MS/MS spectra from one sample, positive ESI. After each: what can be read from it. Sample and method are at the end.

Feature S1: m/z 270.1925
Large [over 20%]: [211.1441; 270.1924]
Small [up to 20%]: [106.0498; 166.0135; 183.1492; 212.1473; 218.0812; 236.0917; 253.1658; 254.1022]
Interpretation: Ion C12H24N5O2+, likely [M+H]+ of C12H23N5O2; structure open. A better scan would help confirm this. Retention 0.6 min.
Fragment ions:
- 270.1924: C12H24N5O2+ precursor
- 253.1658: C12H21N4O2+ loss of NH3
- 211.1441: C11H19N2O2+ loss of CH5N3
- 183.1492: C10H19N2O+ loss of C2H5N3O
Ranked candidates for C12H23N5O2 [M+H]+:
- 0.39 cyclo(L-Leu-Arg), CC(C)CC1NC(=O)C(CCCNC(=N)N)NC1=O
- 0.03 CCC(C)C1NC(=O)C(CCCNC(=N)N)NC1=O (in silico)
- 0.58 other

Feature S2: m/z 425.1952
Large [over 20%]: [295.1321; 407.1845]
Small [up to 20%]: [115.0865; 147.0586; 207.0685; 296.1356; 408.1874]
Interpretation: Best ion formula, uncertain: C25H29O6+. Retention 0.7 min.
Fragment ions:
- 407.1845: C25H27O5+ loss of H2O
- 295.1321: C19H19O3+ loss of C6H10O3

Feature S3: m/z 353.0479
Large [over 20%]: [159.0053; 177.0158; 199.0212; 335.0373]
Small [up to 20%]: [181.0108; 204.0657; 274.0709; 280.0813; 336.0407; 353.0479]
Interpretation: Tentatively O=C(O)c1ccc(OC2OC(C(=O)O)C(O)C(O)C2O)cc1O or a related isomer (C13H14O10, [M+Na]+). Retention 0.7 min.
Fragment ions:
- 353.0479: C13H14NaO10+ precursor
- 335.0373: C13H12NaO9+ loss of H2O
- 199.0212: C6H8NaO6+ loss of C7H6O4
- 181.0108: C6H6NaO5+ loss of C7H8O5
- 177.0158: C7H6NaO4+ loss of C6H8O6
- 159.0053: C7H4NaO3+ loss of C6H10O7
Ranked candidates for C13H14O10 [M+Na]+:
- 0.33 O=C(O)c1ccc(OC2OC(C(=O)O)C(O)C(O)C2O)cc1O
- 0.11 O=C(O)c1cccc(OC2OC(C(=O)O)C(O)C(O)C2O)c1O
- 0.05 O=C(O)c1ccc(O)cc1OC1OC(C(=O)O)C(O)C(O)C1O
- 0.04 O=C(O)c1cc(OC2OC(C(=O)O)C(O)C(O)C2O)ccc1O
- 0.47 other

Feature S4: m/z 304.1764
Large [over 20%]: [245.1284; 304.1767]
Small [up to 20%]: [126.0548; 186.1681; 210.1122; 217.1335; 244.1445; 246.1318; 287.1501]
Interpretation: Tentatively N=C(N)NCCCC1NC(=O)C(Cc2ccccc2)NC1=O or a related isomer (C15H21N5O2, [M+H]+). Likely class: Carboxylic acids and derivatives. Retention 0.8 min.
Fragment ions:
- 304.1767: C15H22N5O2+ precursor
- 287.1501: C15H19N4O2+ loss of NH3
- 245.1284: C14H17N2O2+ loss of CH5N3
- 244.1445: C14H18N3O+ loss of CH4N2O
- 217.1335: C13H17N2O+ loss of C2H5N3O
- 126.0548: C6H8NO2+ loss of C9H14N4
Ranked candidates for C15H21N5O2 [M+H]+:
- 0.64 N=C(N)NCCCC1NC(=O)C(Cc2ccccc2)NC1=O
- 0.36 other

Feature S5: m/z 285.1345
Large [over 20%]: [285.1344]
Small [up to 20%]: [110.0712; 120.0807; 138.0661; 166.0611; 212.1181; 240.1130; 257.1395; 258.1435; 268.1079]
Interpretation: Tentatively CYCLO(-HIS-PHE), O=C1NC(Cc2cnc[nH]2)C(=O)NC1Cc1ccccc1 or a related isomer (C15H16N4O2, [M+H]+). Retention 0.9 min.
Fragment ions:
- 285.1344: C15H17N4O2+ precursor
- 268.1079: C15H14N3O2+ loss of NH3
- 257.1395: C14H17N4O+ loss of CO
- 240.1130: C14H14N3O+ loss of CH3NO
- 212.1181: C13H14N3+ loss of C2H3NO2
- 166.0611: C7H8N3O2+ loss of C8H9N
- 138.0661: C6H8N3O+ loss of C9H9NO
- 120.0807: C8H10N+ loss of C7H7N3O2
- 110.0712: C5H8N3+ loss of C10H9NO2
Ranked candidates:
- 0.64 CYCLO(-HIS-PHE), O=C1NC(Cc2cnc[nH]2)C(=O)NC1Cc1ccccc1 as [M+H]+
- 0.07 Phe-his, NC(Cc1ccccc1)C(=O)NC(Cc1cnc[nH]1)C(=O)O as [M+H-H2O]+
- 0.29 other

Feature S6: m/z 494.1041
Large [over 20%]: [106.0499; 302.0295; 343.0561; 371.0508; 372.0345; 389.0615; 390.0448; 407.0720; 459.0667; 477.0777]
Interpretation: Neutral losses: NH3 to 477.0777, H2O + NH3 to 459.0667. Ranked ion formulas (unconfirmed): C20H20N3O12+ (97% of fragment height). The first would be C20H19N3O12 as [M+H]+. Assuming C20H20N3O12+: fragments: 477.0777 C20H17N2O12+, 459.0667 C20H15N2O11+, 407.0720 C17H15N2O10+, 390.0448 C17H12NO10+, 389.0615 C17H13N2O9+, 372.0345 C17H10NO9+, 371.0508 C17H11N2O8+, 343.0561 C16H11N2O7+, 302.0295 C14H8NO7+, 106.0499 C3H8NO3+. Retention 0.9 min.

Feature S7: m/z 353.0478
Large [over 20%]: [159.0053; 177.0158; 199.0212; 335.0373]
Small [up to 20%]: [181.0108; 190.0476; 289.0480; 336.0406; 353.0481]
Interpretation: Tentatively O=C(O)c1ccc(OC2OC(C(=O)O)C(O)C(O)C2O)cc1O or a related isomer (C13H14O10, [M+Na]+). Retention 0.9 min.
Fragment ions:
- 353.0481: C13H14NaO10+ precursor
- 335.0373: C13H12NaO9+ loss of H2O
- 199.0212: C6H8NaO6+ loss of C7H6O4
- 181.0108: C6H6NaO5+ loss of C7H8O5
- 177.0158: C7H6NaO4+ loss of C6H8O6
- 159.0053: C7H4NaO3+ loss of C6H10O7
Ranked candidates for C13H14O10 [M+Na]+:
- 0.33 O=C(O)c1ccc(OC2OC(C(=O)O)C(O)C(O)C2O)cc1O
- 0.11 O=C(O)c1cccc(OC2OC(C(=O)O)C(O)C(O)C2O)c1O
- 0.05 O=C(O)c1ccc(O)cc1OC1OC(C(=O)O)C(O)C(O)C1O
- 0.04 O=C(O)c1cc(OC2OC(C(=O)O)C(O)C(O)C2O)ccc1O
- 0.47 other

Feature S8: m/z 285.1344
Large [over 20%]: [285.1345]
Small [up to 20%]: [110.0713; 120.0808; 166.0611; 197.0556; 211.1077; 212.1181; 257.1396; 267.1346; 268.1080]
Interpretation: Tentatively CYCLO(-HIS-PHE), O=C1NC(Cc2cnc[nH]2)C(=O)NC1Cc1ccccc1 or a related isomer (C15H16N4O2, [M+H]+). Retention 0.9 min.
Fragment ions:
- 285.1345: C15H17N4O2+ precursor
- 268.1080: C15H14N3O2+ loss of NH3
- 257.1396: C14H17N4O+ loss of CO
- 212.1181: C13H14N3+ loss of C2H3NO2
- 166.0611: C7H8N3O2+ loss of C8H9N
- 120.0808: C8H10N+ loss of C7H7N3O2
- 110.0713: C5H8N3+ loss of C10H9NO2
Ranked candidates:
- 0.62 CYCLO(-HIS-PHE), O=C1NC(Cc2cnc[nH]2)C(=O)NC1Cc1ccccc1 as [M+H]+
- 0.07 Phe-his, NC(Cc1ccccc1)C(=O)NC(Cc1cnc[nH]1)C(=O)O as [M+H-H2O]+
- 0.31 other

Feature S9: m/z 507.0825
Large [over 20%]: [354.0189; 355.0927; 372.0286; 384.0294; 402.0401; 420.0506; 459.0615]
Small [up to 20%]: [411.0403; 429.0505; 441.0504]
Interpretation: Ranked ion formulas (unconfirmed): C20H19N4O10S+ (100% of fragment height). Retention 1.0 min.

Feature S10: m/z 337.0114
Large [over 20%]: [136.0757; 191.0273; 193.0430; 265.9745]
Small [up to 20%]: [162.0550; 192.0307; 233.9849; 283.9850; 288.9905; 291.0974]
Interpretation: Unassigned. Retention 1.1 min.

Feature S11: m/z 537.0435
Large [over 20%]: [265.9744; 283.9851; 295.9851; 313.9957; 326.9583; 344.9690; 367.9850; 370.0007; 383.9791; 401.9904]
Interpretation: Unknown. Retention 1.2 min.

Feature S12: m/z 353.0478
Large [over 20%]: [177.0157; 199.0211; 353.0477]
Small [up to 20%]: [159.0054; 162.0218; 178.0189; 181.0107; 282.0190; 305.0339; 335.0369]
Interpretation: Ion C13H14NaO10+, likely [M+Na]+ of C13H14O10; structure open. Likely class: Organooxygen compounds. Retention 1.2 min.
Fragment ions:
- 353.0477: C13H14NaO10+ precursor
- 335.0369: C13H12NaO9+ loss of H2O
- 199.0211: C6H8NaO6+ loss of C7H6O4
- 181.0107: C6H6NaO5+ loss of C7H8O5
- 177.0157: C7H6NaO4+ loss of C6H8O6
- 159.0054: C7H4NaO3+ loss of C6H10O7
Ranked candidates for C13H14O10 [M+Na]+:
- 0.14 O=C(O)c1cccc(O)c1OC1OC(C(=O)O)C(O)C(O)C1O
- 0.11 O=C(O)c1cc(OC2OC(C(=O)O)C(O)C(O)C2O)ccc1O
- 0.08 O=C(O)c1ccc(O)c(OC2OC(C(=O)O)C(O)C(O)C2O)c1
- 0.05 O=C(O)c1cccc(OC2OC(C(=O)O)C(O)C(O)C2O)c1O
- 0.62 other

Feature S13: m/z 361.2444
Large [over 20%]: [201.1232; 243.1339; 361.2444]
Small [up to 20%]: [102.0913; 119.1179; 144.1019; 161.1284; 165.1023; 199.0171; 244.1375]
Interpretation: [M+H]+ of C16H32N4O5, probably CC(=O)N(O)CCCCCNC(=O)CCC(=O)N(O)CCCCCN. Retention 1.2 min.
Fragment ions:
- 361.2444: C16H33N4O5+ precursor
- 243.1339: C11H19N2O4+ (piece *C(=O)CCC(=O)NCCCCCN(O)C(C)=O)
- 165.1023: C9H13N2O+ loss of C7H20N2O4
- 161.1284: C7H17N2O2+
- 144.1019: C7H14NO2+ (piece *CCCCCN(O)C(C)=O)
- 119.1179: C5H15N2O+ (piece *N(O)CCCCCN)
- 102.0913: C5H12NO+
Ranked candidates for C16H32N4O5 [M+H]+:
- 0.76 CC(=O)N(O)CCCCCNC(=O)CCC(=O)N(O)CCCCCN
- 0.24 other

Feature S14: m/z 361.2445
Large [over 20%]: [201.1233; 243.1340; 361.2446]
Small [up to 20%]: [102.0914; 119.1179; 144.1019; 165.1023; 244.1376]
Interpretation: [M+H]+ of C16H32N4O5, probably CC(=O)N(O)CCCCCNC(=O)CCC(=O)N(O)CCCCCN. Retention 1.3 min.
Fragment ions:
- 361.2446: C16H33N4O5+ precursor
- 243.1340: C11H19N2O4+ (piece *C(=O)CCC(=O)NCCCCCN(O)C(C)=O)
- 165.1023: C9H13N2O+ loss of C7H20N2O4
- 144.1019: C7H14NO2+ (piece *CCCCCN(O)C(C)=O)
- 119.1179: C5H15N2O+ (piece *N(O)CCCCCN)
- 102.0914: C5H12NO+
Ranked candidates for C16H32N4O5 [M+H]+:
- 0.76 CC(=O)N(O)CCCCCNC(=O)CCC(=O)N(O)CCCCCN
- 0.24 other

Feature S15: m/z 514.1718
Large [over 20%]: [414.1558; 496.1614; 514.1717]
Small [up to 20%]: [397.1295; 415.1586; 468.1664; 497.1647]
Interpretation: Neutral losses: H2O to 496.1614, CH2O2 to 468.1664. Ranked ion formulas (unconfirmed): C24H28ClF3N3O4+ (95% of fragment height); C23H28F3N3O5P+ (95% of fragment height). Retention 1.4 min.

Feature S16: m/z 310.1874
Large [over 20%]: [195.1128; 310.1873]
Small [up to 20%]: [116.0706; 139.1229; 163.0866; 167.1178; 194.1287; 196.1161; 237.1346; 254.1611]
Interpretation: Ion C14H24N5O3+, likely [M+H]+ of C14H23N5O3; structure open. Retention 1.4 min.
Fragment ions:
- 310.1873: C14H24N5O3+ precursor
- 254.1611: C11H20N5O2+ loss of C3H4O
- 237.1346: C11H17N4O2+ loss of C3H7NO
- 195.1128: C10H15N2O2+ loss of C4H9N3O
- 194.1287: C10H16N3O+ loss of C4H8N2O2
- 167.1178: C9H15N2O+ loss of C5H9N3O2
- 163.0866: C9H11N2O+ loss of C5H13N3O2
- 139.1229: C8H15N2+ loss of C6H9N3O3
- 116.0706: C5H10NO2+ loss of C9H14N4O

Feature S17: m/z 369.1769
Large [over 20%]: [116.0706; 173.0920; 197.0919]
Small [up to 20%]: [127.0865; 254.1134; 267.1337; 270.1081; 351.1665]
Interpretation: Best ion formula, uncertain: C16H25N4O6+. Retention 1.4 min.
Fragment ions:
- 351.1665: C16H23N4O5+ loss of H2O
- 270.1081: C11H16N3O5+ loss of C5H9NO
- 267.1337: C13H19N2O4+ loss of C3H6N2O2
- 254.1134: C11H16N3O4+ loss of C5H9NO2
- 197.0919: C9H13N2O3+ loss of C7H12N2O3
- 173.0920: C7H13N2O3+ loss of C9H12N2O3
- 127.0865: C6H11N2O+
- 116.0706: C5H10NO2+

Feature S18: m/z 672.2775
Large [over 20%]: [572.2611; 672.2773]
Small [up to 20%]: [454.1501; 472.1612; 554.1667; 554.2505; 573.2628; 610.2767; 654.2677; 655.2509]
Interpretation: Neutral losses: NH3 to 655.2509, H2O to 654.2677. Ranked ion formulas (unconfirmed): C33H42N3O12+ (94% of fragment height). Retention 1.4 min.

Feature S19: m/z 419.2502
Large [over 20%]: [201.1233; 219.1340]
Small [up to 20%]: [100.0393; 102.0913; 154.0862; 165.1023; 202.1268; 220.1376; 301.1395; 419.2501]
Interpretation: Tentatively bisucaberin B, NCCCCCN(O)C(=O)CCC(=O)NCCCCCN(O)C(=O)CCC(=O)O or a related isomer (C18H34N4O7, [M+H]+). Retention 1.5 min.
Fragment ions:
- 419.2501: C18H35N4O7+ precursor
- 301.1395: C13H21N2O6+ loss of C5H14N2O
- 219.1340: C9H19N2O4+
- 165.1023: C9H13N2O+
- 154.0862: C8H12NO2+
- 102.0913: C5H12NO+
- 100.0393: C4H6NO2+
Ranked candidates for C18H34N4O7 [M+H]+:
- 0.40 bisucaberin B, NCCCCCN(O)C(=O)CCC(=O)NCCCCCN(O)C(=O)CCC(=O)O
- 0.60 other

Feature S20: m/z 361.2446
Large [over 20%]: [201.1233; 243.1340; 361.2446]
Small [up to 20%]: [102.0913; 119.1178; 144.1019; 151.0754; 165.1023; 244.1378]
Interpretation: [M+H]+ of C16H32N4O5, probably CC(=O)N(O)CCCCCNC(=O)CCC(=O)N(O)CCCCCN. Retention 1.5 min.
Fragment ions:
- 361.2446: C16H33N4O5+ precursor
- 243.1340: C11H19N2O4+ (piece *C(=O)CCC(=O)NCCCCCN(O)C(C)=O)
- 165.1023: C9H13N2O+ loss of C7H20N2O4
- 151.0754: C9H11O2+
- 144.1019: C7H14NO2+ (piece *CCCCCN(O)C(C)=O)
- 119.1178: C5H15N2O+ (piece *N(O)CCCCCN)
- 102.0913: C5H12NO+
Ranked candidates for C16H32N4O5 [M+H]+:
- 0.75 CC(=O)N(O)CCCCCNC(=O)CCC(=O)N(O)CCCCCN
- 0.25 other

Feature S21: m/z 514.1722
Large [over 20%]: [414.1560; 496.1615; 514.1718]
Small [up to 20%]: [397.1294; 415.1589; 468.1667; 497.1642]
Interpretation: Neutral losses: H2O to 496.1615, CH2O2 to 468.1667. Ranked ion formulas (unconfirmed): C23H28F3N3O5P+ (95% of fragment height); C30H25N3NaO4+ (92% of fragment height). Retention 1.5 min.

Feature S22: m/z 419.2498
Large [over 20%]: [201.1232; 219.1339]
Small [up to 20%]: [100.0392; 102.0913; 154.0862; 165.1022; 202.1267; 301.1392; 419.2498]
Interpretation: Tentatively bisucaberin B, NCCCCCN(O)C(=O)CCC(=O)NCCCCCN(O)C(=O)CCC(=O)O or a related isomer (C18H34N4O7, [M+H]+). Retention 1.5 min.
Fragment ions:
- 419.2498: C18H35N4O7+ precursor
- 301.1392: C13H21N2O6+ loss of C5H14N2O
- 219.1339: C9H19N2O4+
- 165.1022: C9H13N2O+
- 154.0862: C8H12NO2+
- 102.0913: C5H12NO+
- 100.0392: C4H6NO2+
Ranked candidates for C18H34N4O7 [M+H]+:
- 0.40 bisucaberin B, NCCCCCN(O)C(=O)CCC(=O)NCCCCCN(O)C(=O)CCC(=O)O
- 0.60 other

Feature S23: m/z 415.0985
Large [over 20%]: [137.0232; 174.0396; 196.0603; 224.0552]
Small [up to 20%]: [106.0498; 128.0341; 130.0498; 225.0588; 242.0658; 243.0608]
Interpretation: Ranked ion formulas (unconfirmed): C16H19N2O11+ (90% of fragment height); C17H23N2O6S2+ (100% of fragment height). The first would be C16H18N2O11 as [M+H]+. Assuming C16H19N2O11+: main product ions: 243.0608 C9H11N2O6+, 242.0658 C10H12NO6+, 224.0552 C10H10NO5+, 196.0603 C9H10NO4+, 174.0396 C6H8NO5+, 137.0232 C7H5O3+, 130.0498 C5H8NO3+, 128.0341 C5H6NO3+, 106.0498 C3H8NO3+. Retention 1.5 min.

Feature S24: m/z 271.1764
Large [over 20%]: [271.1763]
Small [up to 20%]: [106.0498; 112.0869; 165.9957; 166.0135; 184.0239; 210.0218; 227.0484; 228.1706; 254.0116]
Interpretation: The ion is C12H23N4O3+. A better scan would help confirm this. Retention 1.6 min.

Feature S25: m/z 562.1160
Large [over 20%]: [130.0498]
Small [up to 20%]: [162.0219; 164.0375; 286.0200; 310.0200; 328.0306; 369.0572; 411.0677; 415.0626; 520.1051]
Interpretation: Small ions: 130.0498 C5H8NO3+. Ranked ion formulas (unconfirmed): C21H28N3O11S2+ (100% of fragment height). Retention 1.6 min.

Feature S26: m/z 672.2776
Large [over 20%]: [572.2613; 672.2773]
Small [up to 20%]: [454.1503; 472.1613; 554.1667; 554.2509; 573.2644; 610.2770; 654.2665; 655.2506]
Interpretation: Neutral losses: NH3 to 655.2506, H2O to 654.2665. Retention 1.6 min.

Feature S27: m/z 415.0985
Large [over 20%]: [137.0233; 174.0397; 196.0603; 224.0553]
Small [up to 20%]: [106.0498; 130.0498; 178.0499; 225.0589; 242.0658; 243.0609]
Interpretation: Ranked ion formulas (unconfirmed): C16H19N2O11+ (91% of fragment height); C17H23N2O6S2+ (100% of fragment height). The first would be C16H18N2O11 as [M+H]+. Assuming C16H19N2O11+: fragment formulas: 243.0609 C9H11N2O6+, 242.0658 C10H12NO6+, 224.0553 C10H10NO5+, 196.0603 C9H10NO4+, 178.0499 C9H8NO3+, 174.0397 C6H8NO5+, 137.0233 C7H5O3+, 130.0498 C5H8NO3+, 106.0498 C3H8NO3+. Retention 1.6 min.

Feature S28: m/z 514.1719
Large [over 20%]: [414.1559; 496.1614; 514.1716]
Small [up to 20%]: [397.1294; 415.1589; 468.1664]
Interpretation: Neutral losses: H2O to 496.1614, CH2O2 to 468.1664. Ranked ion formulas (unconfirmed): C24H28ClF3N3O4+ (95% of fragment height); C23H28F3N3O5P+ (95% of fragment height). Retention 1.7 min.

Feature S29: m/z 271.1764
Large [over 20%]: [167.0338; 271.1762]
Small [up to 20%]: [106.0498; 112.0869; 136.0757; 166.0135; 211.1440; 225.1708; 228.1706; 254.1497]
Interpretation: Best ion formula, uncertain: C12H23N4O3+. A better scan would help confirm this. Retention 1.7 min.

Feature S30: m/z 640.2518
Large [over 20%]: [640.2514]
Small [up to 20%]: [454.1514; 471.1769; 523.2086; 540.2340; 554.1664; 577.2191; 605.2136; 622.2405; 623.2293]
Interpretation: Neutral losses: H2O to 622.2405, H2O + NH3 to 605.2136. Retention 1.7 min.

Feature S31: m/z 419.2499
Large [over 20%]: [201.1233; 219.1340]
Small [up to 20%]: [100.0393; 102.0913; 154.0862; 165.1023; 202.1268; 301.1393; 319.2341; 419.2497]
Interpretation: Tentatively bisucaberin B, NCCCCCN(O)C(=O)CCC(=O)NCCCCCN(O)C(=O)CCC(=O)O (C18H34N4O7, [M+H]+). Likely class: Fatty Acyls. Retention 1.7 min.
Fragment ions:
- 419.2497: C18H35N4O7+ precursor
- 319.2341: C14H31N4O4+ loss of C4H4O3
- 301.1393: C13H21N2O6+ loss of C5H14N2O
- 219.1340: C9H19N2O4+
- 165.1023: C9H13N2O+
- 154.0862: C8H12NO2+
- 102.0913: C5H12NO+
- 100.0393: C4H6NO2+
Ranked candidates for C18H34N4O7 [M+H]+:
- 0.54 bisucaberin B, NCCCCCN(O)C(=O)CCC(=O)NCCCCCN(O)C(=O)CCC(=O)O
- 0.46 other

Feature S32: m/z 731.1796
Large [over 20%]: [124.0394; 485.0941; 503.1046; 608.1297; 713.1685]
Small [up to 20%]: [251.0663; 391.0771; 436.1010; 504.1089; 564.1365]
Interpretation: Best ion formula, uncertain: C32H36NaO18+. A better scan would help confirm this. Retention 1.7 min.
Fragment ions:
- 713.1685: C32H34NaO17+ loss of H2O
- 503.1046: C20H23O15+
- 485.0941: C20H21O14+
- 436.1010: C20H20O11+•

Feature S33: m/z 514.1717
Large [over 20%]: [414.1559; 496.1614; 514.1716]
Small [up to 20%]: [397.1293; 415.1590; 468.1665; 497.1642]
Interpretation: Neutral losses: H2O to 496.1614, CH2O2 to 468.1665. Ranked ion formulas (unconfirmed): C24H28ClF3N3O4+ (94% of fragment height); C23H28F3N3O5P+ (94% of fragment height). Retention 1.8 min.

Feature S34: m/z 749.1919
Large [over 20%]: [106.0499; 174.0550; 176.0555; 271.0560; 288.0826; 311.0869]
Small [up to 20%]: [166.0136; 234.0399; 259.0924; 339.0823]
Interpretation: Small ions: 106.0499 C3H8NO3+. Retention 1.8 min.

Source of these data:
Sample origin: Streptomyces sp.
Acquired on: Q Exactive
Study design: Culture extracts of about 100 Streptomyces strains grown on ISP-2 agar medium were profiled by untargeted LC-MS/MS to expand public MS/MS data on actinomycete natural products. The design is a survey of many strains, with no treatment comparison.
Material: culture extract
Extract: methanol
Time: 14 days
Method: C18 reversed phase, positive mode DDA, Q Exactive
Medium: ISP-2 agar
Study: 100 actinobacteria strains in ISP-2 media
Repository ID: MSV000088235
